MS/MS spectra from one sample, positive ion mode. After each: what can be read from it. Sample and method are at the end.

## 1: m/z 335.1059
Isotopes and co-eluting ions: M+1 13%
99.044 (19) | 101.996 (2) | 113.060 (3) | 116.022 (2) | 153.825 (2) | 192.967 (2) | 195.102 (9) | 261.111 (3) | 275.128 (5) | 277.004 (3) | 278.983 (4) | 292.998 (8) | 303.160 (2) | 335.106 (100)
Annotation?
[M+H]+ of C16H18N2O4S; a weak lead is Penicillin G, CC1(C)SC2C(NC(=O)Cc3ccccc3)C(=O)N2C1C(=O)O or something close to it. This scan alone may not settle the call. Confidence 0.67. It comes off at 2.0 min. CE 21.
Candidates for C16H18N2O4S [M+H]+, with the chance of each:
Penicillin G, CC1(C)SC2C(NC(=O)Cc3ccccc3)C(=O)N2C1C(=O)O 0.67
benzylpenillic acid, CC1(C)SC2C(C(=O)O)N=C(Cc3ccccc3)N2C1C(=O)O 0.06
benzylpenicillenic acid, CC(C)(S)C(NC=C1N=C(Cc2ccccc2)OC1=O)C(=O)O 0.05
CC1(C)SC(C2N=C(Cc3ccccc3)OC2=O)NC1C(=O)O 0.03
not listed 0.19
Peaks:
335.106: C16H19N2O4S+ (precursor)
275.128: C16H19O4+ (loss of N2S)
261.111: C15H17O4+ (loss of CH2N2S)
195.102: C11H15O3+
113.060: C6H9O2+
99.044: C5H7O2+

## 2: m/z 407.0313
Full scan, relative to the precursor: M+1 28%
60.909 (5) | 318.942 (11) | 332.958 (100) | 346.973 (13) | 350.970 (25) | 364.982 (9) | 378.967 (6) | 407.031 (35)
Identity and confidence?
Reads as inorganic or metal-containing ion. Confidence 0.80. It comes off at 2.0 min. CE 21.

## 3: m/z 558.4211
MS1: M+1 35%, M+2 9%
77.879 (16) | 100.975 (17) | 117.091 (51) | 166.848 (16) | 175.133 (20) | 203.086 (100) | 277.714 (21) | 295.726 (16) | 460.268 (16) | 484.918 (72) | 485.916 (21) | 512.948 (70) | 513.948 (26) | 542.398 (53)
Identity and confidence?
The ion is C27H60NO10+. This scan alone may not settle the call. Some main peaks are unassigned, so the spectrum may be mixed. It comes off at 2.0 min. CE 21.

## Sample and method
Organism: Homo sapiens; human cytomegalovirus
Mass spectrometer: Thermo Orbitrap Exploris 240
Study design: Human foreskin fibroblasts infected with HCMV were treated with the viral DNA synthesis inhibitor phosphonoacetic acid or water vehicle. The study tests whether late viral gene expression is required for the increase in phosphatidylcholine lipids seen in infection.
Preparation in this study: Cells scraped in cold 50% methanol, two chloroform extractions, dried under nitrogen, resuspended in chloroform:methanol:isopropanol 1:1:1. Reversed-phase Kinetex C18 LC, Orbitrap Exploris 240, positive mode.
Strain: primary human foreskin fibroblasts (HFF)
Method: positive mode, reversed phase C18
Treatment: HCMV infection with vehicle (water)
Material: cultured primary fibroblast cells
Time: 72 hours post infection
Title: Measuring PC lipids in HCMV infected fibroblasts treated with phosphonoacetic acid (PAA).
Accession: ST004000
